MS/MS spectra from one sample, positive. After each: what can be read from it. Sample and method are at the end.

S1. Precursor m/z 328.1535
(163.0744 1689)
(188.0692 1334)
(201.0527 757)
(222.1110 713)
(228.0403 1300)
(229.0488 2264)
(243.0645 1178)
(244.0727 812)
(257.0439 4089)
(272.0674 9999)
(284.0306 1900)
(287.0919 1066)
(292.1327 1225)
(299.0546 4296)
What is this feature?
Tentative composition C19H22NO4+. Some main peaks are unassigned, so the spectrum may be mixed. Retention time: 225 s.

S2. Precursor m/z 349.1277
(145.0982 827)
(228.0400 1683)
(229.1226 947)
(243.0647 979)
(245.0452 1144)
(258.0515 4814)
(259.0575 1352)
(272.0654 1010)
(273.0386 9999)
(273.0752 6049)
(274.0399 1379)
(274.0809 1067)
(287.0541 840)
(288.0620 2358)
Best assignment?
Tentative composition C18H21O7+. Retention time: 217 s.

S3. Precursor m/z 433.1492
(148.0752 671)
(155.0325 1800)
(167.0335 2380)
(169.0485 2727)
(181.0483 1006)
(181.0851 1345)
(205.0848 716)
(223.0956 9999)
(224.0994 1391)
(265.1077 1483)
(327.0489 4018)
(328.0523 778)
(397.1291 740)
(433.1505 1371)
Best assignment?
Unknown. Retention time: 217 s.

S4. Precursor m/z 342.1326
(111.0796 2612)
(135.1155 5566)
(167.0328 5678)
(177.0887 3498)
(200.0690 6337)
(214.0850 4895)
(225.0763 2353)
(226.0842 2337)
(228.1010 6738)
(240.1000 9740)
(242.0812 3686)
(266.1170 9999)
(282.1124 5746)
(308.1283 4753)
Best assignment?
Tentative composition C19H20NO5+. Retention time: 201 s.
Peak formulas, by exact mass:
- 240.1000: C15H14NO2+ (C4H6O3 lost)
- 228.1010: C14H14NO2+ (C5H6O3 lost)
- 226.0842: C14H12NO2+ (C5H8O3 lost)
- 225.0763: C14H11NO2+•
- 214.0850: C13H12NO2+ (C6H8O3 lost)
- 200.0690: C12H10NO2+ (C7H10O3 lost)
- 177.0887: C11H13O2+ (C8H7NO3 lost)
- 167.0328: C8H7O4+ (C11H13NO lost)
- 135.1155: C10H15+
- 111.0796: C7H11O+

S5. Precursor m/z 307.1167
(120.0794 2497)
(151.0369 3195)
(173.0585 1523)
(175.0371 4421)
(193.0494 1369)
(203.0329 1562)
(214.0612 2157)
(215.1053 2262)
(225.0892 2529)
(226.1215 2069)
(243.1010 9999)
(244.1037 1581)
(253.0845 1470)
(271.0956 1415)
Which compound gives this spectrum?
Losses from the precursor: 3 H2O to 253.0845. Low-mass fragments fit 120.0794 C8H10N+. Commonly read as 120.0794 (phenylalanine immonium), though other structures fit. Retention time: 202 s.

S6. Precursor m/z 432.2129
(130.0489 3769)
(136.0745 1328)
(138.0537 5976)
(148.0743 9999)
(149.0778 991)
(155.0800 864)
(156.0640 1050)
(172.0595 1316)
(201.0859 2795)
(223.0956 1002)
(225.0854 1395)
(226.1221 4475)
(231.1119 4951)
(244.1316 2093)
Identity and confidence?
[M+H]+ of C22H29N3O6; best candidate, uncertain: Citrinamide A, C=CC(C)(C)C(=O)Nc1ccccc1C(=O)CCNC(=O)CCC(NC(C)=O)C(=O)O. Retention time: 215 s.
Peak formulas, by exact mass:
- 244.1316: C15H18NO2+ (C7H12N2O4 lost)
- 231.1119: C13H15N2O2+
- 226.1221: C15H16NO+
- 225.0854: C10H13N2O4+
- 223.0956: C12H15O4+
- 201.0859: C8H13N2O4+
- 172.0595: C7H10NO4+
- 156.0640: C7H10NO3+
- 155.0800: C7H11N2O2+
- 148.0743: C9H10NO+
- 138.0537: C7H8NO2+
- 136.0745: C8H10NO+
- 130.0489: C5H8NO3+
Ranked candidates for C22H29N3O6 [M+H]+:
- Citrinamide A, C=CC(C)(C)C(=O)Nc1ccccc1C(=O)CCNC(=O)CCC(NC(C)=O)C(=O)O 0.64
- something else 0.36

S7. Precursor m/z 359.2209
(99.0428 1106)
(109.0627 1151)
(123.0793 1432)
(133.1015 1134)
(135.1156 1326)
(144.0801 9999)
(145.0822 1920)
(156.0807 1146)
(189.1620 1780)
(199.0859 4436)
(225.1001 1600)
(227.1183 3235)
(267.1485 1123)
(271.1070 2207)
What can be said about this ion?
Tentative composition C22H31O4+. Possibly formed in the source. Some main peaks are unassigned, so the spectrum may be mixed. Retention time: 216 s.

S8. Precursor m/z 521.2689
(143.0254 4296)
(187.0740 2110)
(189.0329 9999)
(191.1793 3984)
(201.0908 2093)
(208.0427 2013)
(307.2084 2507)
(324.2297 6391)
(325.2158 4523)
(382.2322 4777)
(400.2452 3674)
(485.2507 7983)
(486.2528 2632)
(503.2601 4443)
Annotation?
Unassigned. Retention time: 251 s.

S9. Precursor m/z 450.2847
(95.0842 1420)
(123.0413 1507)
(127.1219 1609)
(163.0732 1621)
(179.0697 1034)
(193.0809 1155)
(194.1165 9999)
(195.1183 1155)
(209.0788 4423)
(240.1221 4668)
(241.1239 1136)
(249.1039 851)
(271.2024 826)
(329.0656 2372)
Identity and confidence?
Tentative composition C25H40NO6+. Retention time: 251 s.
Peak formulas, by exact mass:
- 271.2024: C19H27O+ (C6H13NO5 lost)
- 240.1221: C12H18NO4+
- 209.0788: C11H13O4+
- 194.1165: C11H16NO2+
- 179.0697: C10H11O3+
- 163.0732: C10H11O2+
- 95.0842: C7H11+
Ranked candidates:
- hydrocortisone butyrate, CCCC(=O)OC1(C(=O)CO)CCC2C3CCC4=CC(=O)CCC4(C)C3C(O)CC21C as [M+NH4]+ 0.10
- CC(O)CC1CCC(C)CCCCC(=O)N(C)C(Cc2ccc(OCCO)cc2)C(=O)O1 as [M+H]+ 0.05
- something else 0.85

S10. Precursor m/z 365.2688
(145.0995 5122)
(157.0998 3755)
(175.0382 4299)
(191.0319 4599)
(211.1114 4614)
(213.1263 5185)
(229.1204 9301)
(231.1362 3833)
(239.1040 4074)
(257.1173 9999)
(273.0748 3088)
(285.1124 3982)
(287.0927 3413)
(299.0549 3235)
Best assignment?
Tentative composition C22H37O4+. Some main peaks are unassigned, so the spectrum may be mixed. Retention time: 238 s.

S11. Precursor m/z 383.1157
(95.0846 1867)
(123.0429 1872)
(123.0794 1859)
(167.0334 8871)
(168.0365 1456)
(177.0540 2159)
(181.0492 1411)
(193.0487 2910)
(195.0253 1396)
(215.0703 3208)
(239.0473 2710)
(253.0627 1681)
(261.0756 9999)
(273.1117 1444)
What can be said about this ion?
Tentative composition C18H23O7S+. Retention time: 210 s.
Peak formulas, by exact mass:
- 195.0253: C13H7S+ (C5H16O7 lost)
- 193.0487: C10H9O4+ (C8H14O3S lost)
- 177.0540: C10H9O3+
- 167.0334: C8H7O4+
- 123.0794: C8H11O+
- 95.0846: C7H11+

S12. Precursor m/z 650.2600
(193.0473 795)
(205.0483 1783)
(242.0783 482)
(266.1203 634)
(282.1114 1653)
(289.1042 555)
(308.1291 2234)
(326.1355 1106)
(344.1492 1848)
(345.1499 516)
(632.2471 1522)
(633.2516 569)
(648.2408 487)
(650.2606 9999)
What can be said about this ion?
Ranked ion formulas (unconfirmed): C33H40ClF3N3O5+, score 0.86. Top candidate: [M+H]+ of C33H39ClF3N3O5. If C33H40ClF3N3O5+: fragments: 632.2471 C33H38ClF3N3O4+, 289.1042 C16H17O5+, 266.1203 C11H19ClF2N3+, 193.0473 C10H9O4+. Losses from the precursor: H2O to 632.2471. Retention time: 214 s.

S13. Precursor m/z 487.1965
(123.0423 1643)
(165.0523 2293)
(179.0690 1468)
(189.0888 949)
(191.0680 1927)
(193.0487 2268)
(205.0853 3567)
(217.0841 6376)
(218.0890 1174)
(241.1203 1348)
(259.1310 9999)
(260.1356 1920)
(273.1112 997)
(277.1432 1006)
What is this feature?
Ranked ion formulas (unconfirmed): C27H27N4O5+, score 0.08. Retention time: 232 s.

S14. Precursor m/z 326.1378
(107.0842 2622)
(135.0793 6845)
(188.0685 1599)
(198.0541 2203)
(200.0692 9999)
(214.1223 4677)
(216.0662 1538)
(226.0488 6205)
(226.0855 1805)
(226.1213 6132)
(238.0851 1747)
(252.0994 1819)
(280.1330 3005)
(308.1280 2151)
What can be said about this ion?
Ion C19H20NO4+, likely [M+H]+ of C19H19NO4; structure open. Retention time: 204 s.
Peak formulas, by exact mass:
- 252.0994: C16H14NO2+ (C3H6O2 lost)
- 238.0851: C15H12NO2+ (C4H8O2 lost)
- 226.1213: C15H16NO+ (C4H4O3 lost)
- 226.0855: C14H12NO2+ (C5H8O2 lost)
- 226.0488: C13H8NO3+ (C6H12O lost)
- 200.0692: C12H10NO2+ (C7H10O2 lost)
- 198.0541: C12H8NO2+ (C7H12O2 lost)
- 188.0685: C11H10NO2+ (C8H10O2 lost)
- 135.0793: C9H11O+ (C10H9NO3 lost)
- 107.0842: C8H11+
Ranked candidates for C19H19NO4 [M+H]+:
- CC=C1COC(O)C2(C)c3c([nH]cc(-c4ccccc4)c3=O)OC12 0.08
- CC(=CCO)C1Oc2ncc(-c3ccccc3)c(O)c2C1(C)C=O 0.07
- something else 0.85

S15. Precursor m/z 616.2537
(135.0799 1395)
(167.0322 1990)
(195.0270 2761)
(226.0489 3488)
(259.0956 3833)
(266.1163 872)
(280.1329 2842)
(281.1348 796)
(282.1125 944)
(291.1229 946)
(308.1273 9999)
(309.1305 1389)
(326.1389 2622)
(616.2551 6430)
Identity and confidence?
Ranked ion formulas (unconfirmed): C30H43NNaO9S+, score 0.15. Low-mass fragments fit 135.0799 C9H11O+. Retention time: 245 s.

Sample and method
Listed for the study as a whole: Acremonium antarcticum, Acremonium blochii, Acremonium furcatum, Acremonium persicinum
Acquired on: impact HD
Preparation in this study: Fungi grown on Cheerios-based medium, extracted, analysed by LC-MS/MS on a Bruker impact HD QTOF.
Medium: Cheerios-based medium
Method: LC-MS/MS, Bruker impact HD
Study: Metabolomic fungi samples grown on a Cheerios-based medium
